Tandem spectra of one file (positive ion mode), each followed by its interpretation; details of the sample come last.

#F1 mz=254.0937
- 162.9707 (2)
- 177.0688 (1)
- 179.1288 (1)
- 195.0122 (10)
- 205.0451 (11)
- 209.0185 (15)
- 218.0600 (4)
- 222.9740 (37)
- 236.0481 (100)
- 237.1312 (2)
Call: Composition C13H17ClNO2+; not identified further. A better scan would help confirm this. Some main peaks are unassigned, so the spectrum may be mixed. tR 4.5 min.

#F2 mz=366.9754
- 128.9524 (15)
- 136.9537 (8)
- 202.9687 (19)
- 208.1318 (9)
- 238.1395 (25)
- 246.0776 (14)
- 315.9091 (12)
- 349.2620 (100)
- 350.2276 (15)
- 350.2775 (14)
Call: Likely salt cluster ion: C8H12O8Na4K+. A better scan would help confirm this. (p = 0.74). tR 3.5 min.

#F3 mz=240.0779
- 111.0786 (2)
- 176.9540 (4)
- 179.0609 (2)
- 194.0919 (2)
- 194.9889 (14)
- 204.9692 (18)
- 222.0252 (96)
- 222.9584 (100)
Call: Composition C12H15ClNO2+; not identified further. A better scan would help confirm this. Some main peaks are unassigned, so the spectrum may be mixed. tR 4.2 min.

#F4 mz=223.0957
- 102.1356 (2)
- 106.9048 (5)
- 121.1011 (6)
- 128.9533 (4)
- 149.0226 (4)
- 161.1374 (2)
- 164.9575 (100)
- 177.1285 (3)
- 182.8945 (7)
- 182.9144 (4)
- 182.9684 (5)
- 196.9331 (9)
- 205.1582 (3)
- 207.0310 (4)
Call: Best ion formula, uncertain: C12H15O4+. Another ion of the same compound would help confirm this. Some main peaks are unassigned, so the spectrum may be mixed. tR 2.1 min.

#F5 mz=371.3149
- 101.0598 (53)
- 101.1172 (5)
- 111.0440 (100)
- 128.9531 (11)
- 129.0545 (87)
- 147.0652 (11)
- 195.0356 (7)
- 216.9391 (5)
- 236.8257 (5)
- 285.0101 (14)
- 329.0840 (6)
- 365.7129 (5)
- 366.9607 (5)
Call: C22H43O4+; most likely C22H42O4 as [M+H]+. No structure assigned. Likely class: Fatty Acyls. A better scan would help confirm this. (p = 0.86). tR 1.5 min.
Possible structures for C22H42O4 [M+H]+ (probability): Di(2-ethylhexyl) adipate, CCCCC(CC)COC(=O)CCCCC(=O)OCC(CC)CCCC 30%; Dioctyl adipate, CCCCCCCCOC(=O)CCCCC(=O)OCCCCCCCC 8%; something else 62%

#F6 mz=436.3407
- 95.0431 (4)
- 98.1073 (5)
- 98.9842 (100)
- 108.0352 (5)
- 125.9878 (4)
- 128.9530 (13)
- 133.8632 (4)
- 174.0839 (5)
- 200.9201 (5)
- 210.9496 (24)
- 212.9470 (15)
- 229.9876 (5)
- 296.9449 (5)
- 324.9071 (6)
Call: Best ion formula, uncertain: C26H46NO4+. A better scan would help confirm this. Some main peaks are unassigned, so the spectrum may be mixed. tR 0.6 min.

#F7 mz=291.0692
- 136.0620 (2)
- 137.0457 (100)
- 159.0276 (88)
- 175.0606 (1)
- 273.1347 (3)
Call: [M+Na]+ of C10H12N4O5; a weak lead is Inosine, O=c1nc[nH]c2c1ncn2C1OC(CO)C(O)C1O or something close to it. (p = 0.52). tR 3.9 min.
Possible structures for C10H12N4O5 [M+Na]+ (probability): Inosine, O=c1nc[nH]c2c1ncn2C1OC(CO)C(O)C1O 48%; something else 52%

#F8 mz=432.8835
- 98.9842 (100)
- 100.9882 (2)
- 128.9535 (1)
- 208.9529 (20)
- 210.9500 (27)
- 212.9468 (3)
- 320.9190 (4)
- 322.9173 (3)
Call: Likely inorganic or metal-containing ion. (p = 0.80). tR 2.4 min.

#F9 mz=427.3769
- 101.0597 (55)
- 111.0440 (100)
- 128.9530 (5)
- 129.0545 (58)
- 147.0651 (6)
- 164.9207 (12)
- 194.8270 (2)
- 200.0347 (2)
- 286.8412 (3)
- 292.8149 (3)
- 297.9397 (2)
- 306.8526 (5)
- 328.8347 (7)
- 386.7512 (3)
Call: Candidate ion formulas, none certain: C26H51O4+ (48% of fragment height). Top candidate: [M+H]+ of C26H50O4. By mass alone: 129.0545 C6H9O3+, 111.0440 C6H7O2+, 101.0597 C5H9O2+. tR 1.3 min.

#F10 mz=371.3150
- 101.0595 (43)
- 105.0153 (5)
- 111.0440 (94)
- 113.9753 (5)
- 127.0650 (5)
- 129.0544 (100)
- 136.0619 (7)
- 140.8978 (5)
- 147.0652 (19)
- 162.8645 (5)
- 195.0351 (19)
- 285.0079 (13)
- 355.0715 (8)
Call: C22H43O4+; most likely C22H42O4 as [M+H]+. No structure assigned. Likely class: Fatty Acyls. (p = 0.99). tR 2.6 min.
Possible structures for C22H42O4 [M+H]+ (probability): Di(2-ethylhexyl) adipate, CCCCC(CC)COC(=O)CCCCC(=O)OCC(CC)CCCC 30%; Dioctyl adipate, CCCCCCCCOC(=O)CCCCC(=O)OCCCCCCCC 7%; something else 63%

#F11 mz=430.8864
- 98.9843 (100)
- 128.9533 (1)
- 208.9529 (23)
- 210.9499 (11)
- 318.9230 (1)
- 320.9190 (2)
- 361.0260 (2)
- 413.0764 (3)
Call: Likely inorganic or metal-containing ion. (p = 0.80). tR 1.2 min.

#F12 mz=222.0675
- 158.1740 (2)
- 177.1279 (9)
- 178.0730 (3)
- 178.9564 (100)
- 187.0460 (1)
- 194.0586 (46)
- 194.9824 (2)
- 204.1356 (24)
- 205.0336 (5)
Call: Composition C12H13ClNO+; not identified further. A better scan would help confirm this. Some main peaks are unassigned, so the spectrum may be mixed. tR 4.0 min.

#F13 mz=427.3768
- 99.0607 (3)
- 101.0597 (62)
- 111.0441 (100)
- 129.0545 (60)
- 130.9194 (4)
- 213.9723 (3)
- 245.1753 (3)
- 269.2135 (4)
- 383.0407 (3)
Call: C26H51O4+; most likely C26H50O4 as [M+H]+. No structure assigned. (p = 0.99). tR 0.3 min.
Possible structures for C26H50O4 [M+H]+ (probability): bis(8-methylnonyl) hexanedioate, CC(C)CCCCCCCOC(=O)CCCCC(=O)OCCCCCCCC(C)C 21%; didecyl hexanedioate, CCCCCCCCCCOC(=O)CCCCC(=O)OCCCCCCCCCC 8%; bis(5-methyl-2-propan-2-ylhexyl) hexanedioate, CC(C)CCC(COC(=O)CCCCC(=O)OCC(CCC(C)C)C(C)C)C(C)C 3%; something else 68%

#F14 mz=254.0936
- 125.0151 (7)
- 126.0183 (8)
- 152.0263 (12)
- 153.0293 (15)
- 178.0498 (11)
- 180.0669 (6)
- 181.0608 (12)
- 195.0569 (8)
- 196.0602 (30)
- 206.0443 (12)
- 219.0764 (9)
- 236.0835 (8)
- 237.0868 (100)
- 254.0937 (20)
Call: Composition C13H17ClNO2+; not identified further. A better scan would help confirm this. Some main peaks are unassigned, so the spectrum may be mixed. tR 4.3 min.

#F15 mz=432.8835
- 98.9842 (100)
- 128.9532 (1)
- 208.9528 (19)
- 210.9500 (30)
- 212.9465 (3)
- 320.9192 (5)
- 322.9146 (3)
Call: Likely inorganic or metal-containing ion. (p = 0.80). tR 1.3 min.

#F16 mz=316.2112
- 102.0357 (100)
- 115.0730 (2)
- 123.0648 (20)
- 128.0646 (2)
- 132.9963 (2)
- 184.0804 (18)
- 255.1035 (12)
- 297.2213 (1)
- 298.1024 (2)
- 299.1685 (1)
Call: Best ion formula, uncertain: C16H30NO5+. A better scan would help confirm this. Some main peaks are unassigned, so the spectrum may be mixed. tR 4.5 min.

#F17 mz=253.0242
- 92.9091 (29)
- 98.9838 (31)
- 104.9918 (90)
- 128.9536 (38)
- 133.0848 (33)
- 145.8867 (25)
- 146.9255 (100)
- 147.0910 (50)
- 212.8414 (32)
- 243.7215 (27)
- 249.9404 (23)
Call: Likely inorganic or metal-containing ion. (p = 0.65). tR 3.5 min.

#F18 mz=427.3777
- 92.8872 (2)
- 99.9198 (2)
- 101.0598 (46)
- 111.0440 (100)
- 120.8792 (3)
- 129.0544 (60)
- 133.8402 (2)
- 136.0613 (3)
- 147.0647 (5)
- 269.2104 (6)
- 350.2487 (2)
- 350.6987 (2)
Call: C26H51O4+; most likely C26H50O4 as [M+H]+. No structure assigned. Likely class: Fatty Acyls. (p = 0.99). tR 3.6 min.
Possible structures for C26H50O4 [M+H]+ (probability): bis(8-methylnonyl) hexanedioate, CC(C)CCCCCCCOC(=O)CCCCC(=O)OCCCCCCCC(C)C 21%; didecyl hexanedioate, CCCCCCCCCCOC(=O)CCCCC(=O)OCCCCCCCCCC 8%; bis(5-methyl-2-propan-2-ylhexyl) hexanedioate, CC(C)CCC(COC(=O)CCCCC(=O)OCC(CCC(C)C)C(C)C)C(C)C 3%; something else 68%

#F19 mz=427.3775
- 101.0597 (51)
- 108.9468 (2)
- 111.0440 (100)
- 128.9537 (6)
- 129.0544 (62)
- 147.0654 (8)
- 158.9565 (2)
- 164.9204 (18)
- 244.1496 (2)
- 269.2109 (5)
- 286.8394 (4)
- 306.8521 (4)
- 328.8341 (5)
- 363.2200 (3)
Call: C26H51O4+; most likely C26H50O4 as [M+H]+. No structure assigned. (p = 0.98). tR 2.4 min.
Possible structures for C26H50O4 [M+H]+ (probability): bis(8-methylnonyl) hexanedioate, CC(C)CCCCCCCOC(=O)CCCCC(=O)OCCCCCCCC(C)C 21%; didecyl hexanedioate, CCCCCCCCCCOC(=O)CCCCC(=O)OCCCCCCCCCC 8%; bis(5-methyl-2-propan-2-ylhexyl) hexanedioate, CC(C)CCC(COC(=O)CCCCC(=O)OCC(CCC(C)C)C(C)C)C(C)C 3%; something else 68%

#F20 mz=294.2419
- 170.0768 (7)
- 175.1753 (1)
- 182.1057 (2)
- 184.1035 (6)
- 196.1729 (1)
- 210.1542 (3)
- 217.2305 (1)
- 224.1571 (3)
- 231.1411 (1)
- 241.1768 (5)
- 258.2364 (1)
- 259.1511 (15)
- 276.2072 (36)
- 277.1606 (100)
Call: Composition C18H32NO2+; not identified further. A better scan would help confirm this. Some main peaks are unassigned, so the spectrum may be mixed. tR 4.6 min.

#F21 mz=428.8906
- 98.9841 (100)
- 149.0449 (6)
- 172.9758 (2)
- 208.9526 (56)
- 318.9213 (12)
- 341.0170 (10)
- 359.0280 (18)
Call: [M+H]+ of C9H15Cl6O4P; probably Tris(1,3-dichloro-2-propyl) phosphate, O=P(OC(CCl)CCl)(OC(CCl)CCl)OC(CCl)CCl or a near isomer. (p = 0.77). tR 2.7 min.
Possible structures for C9H15Cl6O4P [M+H]+ (probability): Tris(1,3-dichloro-2-propyl) phosphate, O=P(OC(CCl)CCl)(OC(CCl)CCl)OC(CCl)CCl 40%; something else 60%

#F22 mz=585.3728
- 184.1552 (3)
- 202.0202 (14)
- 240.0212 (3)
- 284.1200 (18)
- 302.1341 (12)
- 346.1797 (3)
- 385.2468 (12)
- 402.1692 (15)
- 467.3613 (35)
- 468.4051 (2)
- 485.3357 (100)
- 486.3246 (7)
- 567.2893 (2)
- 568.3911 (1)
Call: Best ion formula, uncertain: C30H53N2O9+. A better scan would help confirm this. (p = 0.73). tR 4.1 min.

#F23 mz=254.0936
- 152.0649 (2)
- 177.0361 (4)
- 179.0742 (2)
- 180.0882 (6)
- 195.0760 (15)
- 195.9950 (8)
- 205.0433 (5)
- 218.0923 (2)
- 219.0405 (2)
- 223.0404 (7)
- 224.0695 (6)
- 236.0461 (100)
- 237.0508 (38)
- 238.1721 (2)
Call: Composition C13H17ClNO2+; not identified further. A better scan would help confirm this. Some main peaks are unassigned, so the spectrum may be mixed. tR 4.3 min.

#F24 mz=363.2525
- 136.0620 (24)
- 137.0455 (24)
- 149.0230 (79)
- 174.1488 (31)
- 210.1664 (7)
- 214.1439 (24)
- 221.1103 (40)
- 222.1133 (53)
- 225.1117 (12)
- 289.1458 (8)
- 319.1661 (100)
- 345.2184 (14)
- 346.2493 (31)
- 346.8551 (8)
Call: Best ion formula, uncertain: C22H35O4+. A better scan would help confirm this. tR 3.8 min.

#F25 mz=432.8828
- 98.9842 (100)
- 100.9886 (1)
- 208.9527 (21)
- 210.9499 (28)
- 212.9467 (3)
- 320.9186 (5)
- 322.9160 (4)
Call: Likely inorganic or metal-containing ion. (p = 0.80). tR 0.2 min.

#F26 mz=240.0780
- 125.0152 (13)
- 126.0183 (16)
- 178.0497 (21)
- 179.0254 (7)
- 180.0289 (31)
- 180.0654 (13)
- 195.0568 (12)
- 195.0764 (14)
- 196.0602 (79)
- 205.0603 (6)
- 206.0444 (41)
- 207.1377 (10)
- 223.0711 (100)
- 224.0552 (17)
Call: Composition C12H15ClNO2+; not identified further. A better scan would help confirm this. Some main peaks are unassigned, so the spectrum may be mixed. tR 4.1 min.

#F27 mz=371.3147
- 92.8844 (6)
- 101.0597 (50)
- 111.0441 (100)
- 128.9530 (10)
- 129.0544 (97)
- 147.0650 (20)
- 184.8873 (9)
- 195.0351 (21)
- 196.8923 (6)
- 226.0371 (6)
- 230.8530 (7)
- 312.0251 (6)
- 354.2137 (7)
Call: [M+H]+ of C22H42O4; best candidate, uncertain: Di(2-ethylhexyl) adipate, CCCCC(CC)COC(=O)CCCCC(=O)OCC(CC)CCCC. A better scan would help confirm this. (p = 0.68). tR 0.4 min.
Possible structures for C22H42O4 [M+H]+ (probability): Di(2-ethylhexyl) adipate, CCCCC(CC)COC(=O)CCCCC(=O)OCC(CC)CCCC 68%; Dioctyl adipate, CCCCCCCCOC(=O)CCCCC(=O)OCCCCCCCC 6%; something else 26%

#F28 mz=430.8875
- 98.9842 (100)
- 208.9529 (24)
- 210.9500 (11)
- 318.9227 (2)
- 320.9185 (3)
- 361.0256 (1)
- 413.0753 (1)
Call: Likely inorganic or metal-containing ion. (p = 0.80). tR 3.6 min.

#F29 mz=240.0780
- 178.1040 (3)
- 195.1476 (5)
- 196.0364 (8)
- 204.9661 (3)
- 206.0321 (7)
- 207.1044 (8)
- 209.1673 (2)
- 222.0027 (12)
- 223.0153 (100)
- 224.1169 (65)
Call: Composition C12H15ClNO2+; not identified further. A better scan would help confirm this. Some main peaks are unassigned, so the spectrum may be mixed. tR 4.1 min.

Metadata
Organism: Mus musculus
MS platform: LTQ Orbitrap Velos
Study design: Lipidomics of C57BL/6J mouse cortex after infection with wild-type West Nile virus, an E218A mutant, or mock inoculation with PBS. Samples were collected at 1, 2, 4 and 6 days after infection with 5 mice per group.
This injection: time: 6 days; method: LC-MS/MS lipidomics, positive mode, C18 150 mm; extract: MPLEx chloroform/methanol, lipid phase; material: brain cortex; strain: C57BL/6J; treatment: West Nile virus E218A mutant
Dataset: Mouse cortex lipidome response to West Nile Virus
Keywords: omics, lipidomics, WNV
MassIVE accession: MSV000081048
